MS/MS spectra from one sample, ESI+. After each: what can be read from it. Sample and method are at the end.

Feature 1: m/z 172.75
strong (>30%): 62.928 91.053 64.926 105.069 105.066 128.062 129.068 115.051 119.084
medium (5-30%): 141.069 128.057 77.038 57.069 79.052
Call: No formula scored well. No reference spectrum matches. Retention time: 32.3 min.

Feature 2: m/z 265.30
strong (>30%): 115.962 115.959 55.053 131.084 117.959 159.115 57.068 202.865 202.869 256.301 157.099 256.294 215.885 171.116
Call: No formula scored well. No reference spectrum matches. Retention time: 32.3 min.

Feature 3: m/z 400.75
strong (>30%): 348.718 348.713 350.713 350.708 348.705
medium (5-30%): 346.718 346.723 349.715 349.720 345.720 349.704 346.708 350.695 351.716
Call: Likely inorganic or metal-containing ion. This scan alone may not settle the call. Estimated probability 0.78. Retention time: 32.3 min.

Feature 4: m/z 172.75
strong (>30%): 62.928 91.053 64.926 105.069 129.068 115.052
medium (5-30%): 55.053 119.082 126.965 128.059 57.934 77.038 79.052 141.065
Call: No formula scored well. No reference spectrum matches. Retention time: 32.3 min.

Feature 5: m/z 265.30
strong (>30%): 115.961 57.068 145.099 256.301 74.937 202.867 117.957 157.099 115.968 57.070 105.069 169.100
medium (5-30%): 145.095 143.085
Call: By mass alone: 57.070 C4H9+. No formula scored well. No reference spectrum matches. Retention time: 32.3 min.

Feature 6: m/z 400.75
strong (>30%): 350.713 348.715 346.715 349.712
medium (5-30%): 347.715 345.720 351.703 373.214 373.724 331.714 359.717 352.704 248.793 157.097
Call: Likely inorganic or metal-containing ion. Estimated probability 0.65. Retention time: 32.3 min.

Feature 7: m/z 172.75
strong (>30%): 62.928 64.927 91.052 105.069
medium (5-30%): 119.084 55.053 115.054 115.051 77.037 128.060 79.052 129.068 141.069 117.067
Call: No formula scored well. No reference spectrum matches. Retention time: 32.3 min.

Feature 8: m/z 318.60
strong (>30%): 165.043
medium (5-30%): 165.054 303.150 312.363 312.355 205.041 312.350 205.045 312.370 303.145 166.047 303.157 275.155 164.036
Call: No formula scored well. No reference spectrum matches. Retention time: 32.3 min.

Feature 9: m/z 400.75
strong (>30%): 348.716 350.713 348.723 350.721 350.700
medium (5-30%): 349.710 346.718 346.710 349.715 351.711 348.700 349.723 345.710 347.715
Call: Likely inorganic or metal-containing ion. Estimated probability 0.65. Retention time: 32.3 min.

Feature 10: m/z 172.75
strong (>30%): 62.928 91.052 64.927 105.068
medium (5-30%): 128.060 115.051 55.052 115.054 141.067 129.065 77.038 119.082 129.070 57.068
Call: No formula scored well. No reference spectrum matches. Retention time: 32.3 min.

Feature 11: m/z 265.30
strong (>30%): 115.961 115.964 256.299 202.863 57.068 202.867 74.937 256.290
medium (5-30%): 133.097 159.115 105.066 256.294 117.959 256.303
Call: No formula scored well. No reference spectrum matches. Retention time: 32.3 min.

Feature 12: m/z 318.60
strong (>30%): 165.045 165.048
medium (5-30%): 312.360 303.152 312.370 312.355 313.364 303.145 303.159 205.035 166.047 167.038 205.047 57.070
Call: By mass alone: 57.070 C4H9+. No formula scored well. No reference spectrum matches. Retention time: 32.3 min.

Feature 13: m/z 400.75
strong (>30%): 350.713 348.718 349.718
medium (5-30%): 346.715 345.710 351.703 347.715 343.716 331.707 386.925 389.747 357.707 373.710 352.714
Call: Likely inorganic or metal-containing ion. This scan alone may not settle the call. Estimated probability 0.78. Retention time: 32.3 min.

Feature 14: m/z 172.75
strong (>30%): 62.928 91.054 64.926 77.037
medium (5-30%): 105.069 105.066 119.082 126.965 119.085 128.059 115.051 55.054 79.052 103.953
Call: No formula scored well. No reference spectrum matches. Retention time: 32.3 min.

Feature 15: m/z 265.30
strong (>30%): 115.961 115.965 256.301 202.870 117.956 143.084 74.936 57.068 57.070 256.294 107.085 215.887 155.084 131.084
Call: By mass alone: 57.070 C4H9+. No formula scored well. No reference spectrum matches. Retention time: 32.3 min.

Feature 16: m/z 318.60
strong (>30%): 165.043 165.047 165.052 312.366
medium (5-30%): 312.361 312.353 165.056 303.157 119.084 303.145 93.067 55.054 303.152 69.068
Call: By mass alone: 55.054 C4H7+. No formula scored well. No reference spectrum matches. Retention time: 32.4 min.

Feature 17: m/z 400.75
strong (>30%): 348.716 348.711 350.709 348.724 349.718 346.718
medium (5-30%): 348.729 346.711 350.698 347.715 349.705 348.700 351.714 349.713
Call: Likely inorganic or metal-containing ion. Estimated probability 0.80. Retention time: 32.4 min.

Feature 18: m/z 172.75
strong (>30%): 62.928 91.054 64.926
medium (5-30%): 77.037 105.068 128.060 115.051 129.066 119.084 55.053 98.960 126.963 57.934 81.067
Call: No formula scored well. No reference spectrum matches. Retention time: 32.4 min.

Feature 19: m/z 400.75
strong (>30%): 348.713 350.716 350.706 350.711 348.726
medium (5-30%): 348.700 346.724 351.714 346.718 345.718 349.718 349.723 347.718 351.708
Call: Likely inorganic or metal-containing ion. Estimated probability 0.80. Retention time: 32.4 min.

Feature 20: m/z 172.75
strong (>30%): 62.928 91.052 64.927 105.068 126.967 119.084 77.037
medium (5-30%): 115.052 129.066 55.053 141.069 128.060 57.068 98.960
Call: No formula scored well. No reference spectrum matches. Retention time: 32.4 min.

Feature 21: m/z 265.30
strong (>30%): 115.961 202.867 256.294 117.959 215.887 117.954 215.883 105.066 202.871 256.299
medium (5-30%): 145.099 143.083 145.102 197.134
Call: No formula scored well. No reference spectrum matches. Retention time: 32.4 min.

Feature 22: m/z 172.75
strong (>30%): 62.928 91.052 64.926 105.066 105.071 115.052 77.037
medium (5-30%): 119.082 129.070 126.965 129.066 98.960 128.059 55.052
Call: No formula scored well. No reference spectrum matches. Retention time: 32.4 min.

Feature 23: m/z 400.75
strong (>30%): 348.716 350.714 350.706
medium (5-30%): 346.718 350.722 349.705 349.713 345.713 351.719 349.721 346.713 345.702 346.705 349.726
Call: Likely inorganic or metal-containing ion. Estimated probability 0.65. Retention time: 32.4 min.

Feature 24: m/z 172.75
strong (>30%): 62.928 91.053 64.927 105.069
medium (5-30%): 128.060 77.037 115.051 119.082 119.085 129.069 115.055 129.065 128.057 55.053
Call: No formula scored well. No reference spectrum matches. Retention time: 32.4 min.

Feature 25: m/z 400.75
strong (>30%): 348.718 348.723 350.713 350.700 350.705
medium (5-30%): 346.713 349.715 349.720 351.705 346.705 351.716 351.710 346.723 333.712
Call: Likely inorganic or metal-containing ion. This scan alone may not settle the call. Estimated probability 0.78. Retention time: 32.4 min.

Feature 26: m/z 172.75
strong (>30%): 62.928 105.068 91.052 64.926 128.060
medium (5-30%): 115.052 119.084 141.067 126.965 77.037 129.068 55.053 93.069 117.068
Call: No formula scored well. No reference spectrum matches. Retention time: 32.4 min.

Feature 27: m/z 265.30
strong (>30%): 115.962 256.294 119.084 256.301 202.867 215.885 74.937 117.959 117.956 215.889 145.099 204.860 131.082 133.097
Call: No formula scored well. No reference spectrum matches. Retention time: 32.4 min.

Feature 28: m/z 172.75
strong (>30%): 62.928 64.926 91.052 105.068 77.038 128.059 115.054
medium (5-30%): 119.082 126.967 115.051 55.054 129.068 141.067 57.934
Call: No formula scored well. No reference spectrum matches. Retention time: 32.4 min.

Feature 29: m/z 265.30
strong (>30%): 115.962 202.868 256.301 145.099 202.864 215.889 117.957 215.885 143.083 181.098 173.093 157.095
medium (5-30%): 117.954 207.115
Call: No formula scored well. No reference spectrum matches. Retention time: 32.4 min.

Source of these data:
Species named by the depositors: Water
Preparation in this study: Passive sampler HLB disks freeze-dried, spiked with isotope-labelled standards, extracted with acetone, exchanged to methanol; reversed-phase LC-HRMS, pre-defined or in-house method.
Method: in-house method, reversed-phase LC-HRMS
Material: river water passive sampler extract
MassIVE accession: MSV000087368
